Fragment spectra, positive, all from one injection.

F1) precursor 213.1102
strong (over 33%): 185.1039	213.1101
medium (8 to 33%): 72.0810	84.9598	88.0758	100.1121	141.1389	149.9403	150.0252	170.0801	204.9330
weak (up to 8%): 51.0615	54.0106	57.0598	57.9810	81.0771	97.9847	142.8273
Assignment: Fragments with one fitting formula: 88.0758 C4H10NO+, 72.0810 C4H10N+. tR 0.7 min.

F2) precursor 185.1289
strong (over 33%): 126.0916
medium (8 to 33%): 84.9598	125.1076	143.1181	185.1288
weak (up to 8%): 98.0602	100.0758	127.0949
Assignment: [M+H]+ of C9H16N2O2; best candidate, uncertain: N-[3-(2-oxopyrrolidin-1-yl)propyl]acetamide, CC(=O)NCCCN1CCCC1=O. tR 0.7 min.
Peak formulas, by exact mass: 98.0602 = C5H8NO+ (loss of C4H9NO); 100.0758 = C5H10NO+ (loss of C4H7NO); 125.1076 = C7H13N2+ (loss of C2H4O2); 126.0916 = C7H12NO+ (loss of C2H5NO); 143.1181 = C7H15N2O+ (loss of C2H2O); 185.1288 = precursor
Candidates for C9H16N2O2 [M+H]+, with the chance of each: N-[3-(2-oxopyrrolidin-1-yl)propyl]acetamide, CC(=O)NCCCN1CCCC1=O (0.51); something else (0.49)

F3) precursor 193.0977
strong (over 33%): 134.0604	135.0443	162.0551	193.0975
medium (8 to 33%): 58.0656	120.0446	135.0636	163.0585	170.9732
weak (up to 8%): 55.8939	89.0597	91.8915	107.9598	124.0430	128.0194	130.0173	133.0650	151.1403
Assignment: Tentative composition C10H13N2O2+. tR 0.8 min.
Peak formulas, by exact mass: 58.0656 = C3H8N+ (loss of C7H5NO2); 120.0446 = C7H6NO+ (loss of C3H7NO); 133.0650 = C9H9O+ (loss of CH4N2O); 134.0604 = C8H8NO+ (loss of C2H5NO); 135.0443 = C8H7O2+ (loss of C2H6N2); 162.0551 = C9H8NO2+ (loss of CH5N); 193.0975 = precursor
Candidates for C10H12N2O2 [M+H]+, with the chance of each: Oxoamide, CNC(=O)CCC(=O)c1cccnc1 (0.13); something else (0.87)

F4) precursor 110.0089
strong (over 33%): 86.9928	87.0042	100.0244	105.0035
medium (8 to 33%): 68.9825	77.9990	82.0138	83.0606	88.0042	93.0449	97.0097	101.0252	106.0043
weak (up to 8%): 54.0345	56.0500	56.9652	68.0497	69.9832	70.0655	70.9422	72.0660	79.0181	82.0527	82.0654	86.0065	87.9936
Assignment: Probably not a sample metabolite as such: magnesium adduct ion, MgC3H4NO2+. tR 0.8 min.

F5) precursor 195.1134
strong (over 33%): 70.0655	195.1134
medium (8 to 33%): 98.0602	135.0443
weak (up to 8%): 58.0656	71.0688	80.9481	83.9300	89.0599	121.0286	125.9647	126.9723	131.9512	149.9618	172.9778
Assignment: Tentatively O=C1C2CCCN2C(=O)C2CCCN12 or a related isomer (C10H14N2O2, [M+H]+). tR 0.9 min.
Peak formulas, by exact mass: 58.0656 = C3H8N+ (loss of C7H7NO2); 70.0655 = C4H8N+ (loss of C6H7NO2); 98.0602 = C5H8NO+ (loss of C5H7NO); 121.0286 = C7H5O2+ (loss of C3H10N2); 135.0443 = C8H7O2+ (loss of C2H8N2); 195.1134 = precursor
Candidates for C10H14N2O2 [M+H]+, with the chance of each: O=C1C2CCCN2C(=O)C2CCCN12 (0.60); C=CCC1NC(=O)C2CCCN2C1=O (0.03); something else (0.37)

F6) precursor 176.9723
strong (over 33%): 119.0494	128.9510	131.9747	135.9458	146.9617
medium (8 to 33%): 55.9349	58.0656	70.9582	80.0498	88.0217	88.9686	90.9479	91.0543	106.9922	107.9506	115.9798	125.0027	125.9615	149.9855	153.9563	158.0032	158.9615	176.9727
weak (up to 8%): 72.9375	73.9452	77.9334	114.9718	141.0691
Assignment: Reads as inorganic or metal-containing ion. tR 0.9 min.

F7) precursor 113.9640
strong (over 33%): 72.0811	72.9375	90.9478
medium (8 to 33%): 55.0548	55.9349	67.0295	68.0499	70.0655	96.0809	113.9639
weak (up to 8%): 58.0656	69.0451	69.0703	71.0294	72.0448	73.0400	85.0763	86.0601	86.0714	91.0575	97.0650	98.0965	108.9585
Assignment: Probably not a sample metabolite as such: iron adduct ion, FeC2H4NO+. This scan alone may not settle the call. tR 0.9 min.

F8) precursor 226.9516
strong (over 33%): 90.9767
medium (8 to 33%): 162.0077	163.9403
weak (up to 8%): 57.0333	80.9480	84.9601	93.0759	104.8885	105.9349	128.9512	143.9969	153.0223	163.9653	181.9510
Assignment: Reads as inorganic or metal-containing ion. tR 0.9 min.

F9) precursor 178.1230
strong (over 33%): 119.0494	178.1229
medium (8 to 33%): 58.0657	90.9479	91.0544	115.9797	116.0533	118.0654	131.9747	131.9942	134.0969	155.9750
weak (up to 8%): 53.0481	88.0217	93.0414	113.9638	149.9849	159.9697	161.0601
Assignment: C11H16NO+; most likely C11H15NO as [M+H]+. No structure assigned. tR 1.0 min.

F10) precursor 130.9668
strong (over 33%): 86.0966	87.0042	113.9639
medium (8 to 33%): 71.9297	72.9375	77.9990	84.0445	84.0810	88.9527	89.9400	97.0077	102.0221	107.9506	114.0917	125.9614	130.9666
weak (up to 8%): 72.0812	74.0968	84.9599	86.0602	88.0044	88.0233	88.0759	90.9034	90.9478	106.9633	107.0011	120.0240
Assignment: Probably not a sample metabolite as such: iron adduct ion, FeC2H5NO2+. tR 1.0 min.

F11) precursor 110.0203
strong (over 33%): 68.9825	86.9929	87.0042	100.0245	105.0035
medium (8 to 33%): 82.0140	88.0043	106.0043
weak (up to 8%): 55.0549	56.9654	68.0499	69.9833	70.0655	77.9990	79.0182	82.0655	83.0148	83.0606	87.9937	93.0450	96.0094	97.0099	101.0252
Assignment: Probably not a sample metabolite as such: magnesium adduct ion, MgC2H4N3O+. tR 1.0 min.

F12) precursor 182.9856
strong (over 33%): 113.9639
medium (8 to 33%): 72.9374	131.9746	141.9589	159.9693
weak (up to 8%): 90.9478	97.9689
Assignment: Reads as inorganic or metal-containing ion. tR 1.0 min.

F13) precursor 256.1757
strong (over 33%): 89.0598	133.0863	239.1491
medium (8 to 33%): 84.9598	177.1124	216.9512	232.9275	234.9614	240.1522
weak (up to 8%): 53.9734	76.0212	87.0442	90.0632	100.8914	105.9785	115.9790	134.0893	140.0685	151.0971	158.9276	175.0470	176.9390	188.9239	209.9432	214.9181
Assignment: Likely pentaethylene glycol, OCCOCCOCCOCCOCCO (C10H22O6, [M+NH4]+). Class: Organooxygen compounds. tR 1.0 min.
Peak formulas, by exact mass: 89.0598 = C4H9O2+ (*CCOCCO); 133.0863 = C6H13O3+ (*CCOCCOCCO); 151.0971 = C6H15O4+ (*OCCOCCOCCO); 177.1124 = C8H17O4+ (*CCOCCOCCOCCO); 239.1491 = C10H23O6+ (loss of NH3)
Candidates for C10H22O6 [M+NH4]+, with the chance of each: pentaethylene glycol, OCCOCCOCCOCCOCCO (0.80); something else (0.20)

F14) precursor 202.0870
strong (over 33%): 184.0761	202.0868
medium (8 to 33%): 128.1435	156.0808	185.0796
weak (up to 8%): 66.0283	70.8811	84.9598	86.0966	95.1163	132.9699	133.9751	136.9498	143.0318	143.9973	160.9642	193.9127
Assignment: Tentative formulas, best first: C12H12NO2+ 0.88. If right, neutral C12H11NO2, [M+H]+. Under C12H12NO2+: fragment formulas: 184.0761 C12H10NO+, 156.0808 C11H10N+. Mass differences fit H2O to 184.0761, CH2O2 to 156.0808. tR 1.0 min.

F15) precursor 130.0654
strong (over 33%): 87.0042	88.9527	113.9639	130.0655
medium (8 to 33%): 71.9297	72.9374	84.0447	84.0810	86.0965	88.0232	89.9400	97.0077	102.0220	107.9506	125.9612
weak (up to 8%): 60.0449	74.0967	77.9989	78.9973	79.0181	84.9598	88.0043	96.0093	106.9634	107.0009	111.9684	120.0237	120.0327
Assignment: Tentative composition C9H8N+. Possibly formed in the source. Some main peaks are unassigned, so the spectrum may be mixed. tR 1.0 min.

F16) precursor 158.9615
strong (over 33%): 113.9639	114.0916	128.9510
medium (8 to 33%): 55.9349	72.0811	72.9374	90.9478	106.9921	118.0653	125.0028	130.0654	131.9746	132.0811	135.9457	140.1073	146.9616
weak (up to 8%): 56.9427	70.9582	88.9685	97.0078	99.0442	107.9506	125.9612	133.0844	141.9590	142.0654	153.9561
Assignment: Reads as inorganic or metal-containing ion. tR 1.1 min.

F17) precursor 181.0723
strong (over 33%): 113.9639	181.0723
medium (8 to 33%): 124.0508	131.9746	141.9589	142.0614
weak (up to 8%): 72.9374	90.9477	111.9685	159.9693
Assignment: Ion formula C7H9N4O2+; adduct and structure open. tR 1.1 min.

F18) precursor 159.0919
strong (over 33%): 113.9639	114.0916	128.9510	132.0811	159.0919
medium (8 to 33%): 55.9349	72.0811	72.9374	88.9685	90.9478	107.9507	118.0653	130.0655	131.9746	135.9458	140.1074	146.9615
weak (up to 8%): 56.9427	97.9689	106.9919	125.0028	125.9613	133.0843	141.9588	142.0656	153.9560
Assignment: Tentative composition C10H11N2+. Some main peaks are unassigned, so the spectrum may be mixed. tR 1.1 min.

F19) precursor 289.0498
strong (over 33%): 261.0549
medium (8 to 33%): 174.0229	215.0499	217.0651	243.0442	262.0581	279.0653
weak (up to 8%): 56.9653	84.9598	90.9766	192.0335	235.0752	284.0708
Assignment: Mass differences fit CO to 261.0549, CH2O2 to 243.0442, C2H2O3 to 215.0499. tR 1.1 min.

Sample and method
Source: Homo sapiens
Mass spectrometer: Q Exactive
Material: serum
Dataset: U19 T1000 Serum Untargeted Metabolomics
Tags: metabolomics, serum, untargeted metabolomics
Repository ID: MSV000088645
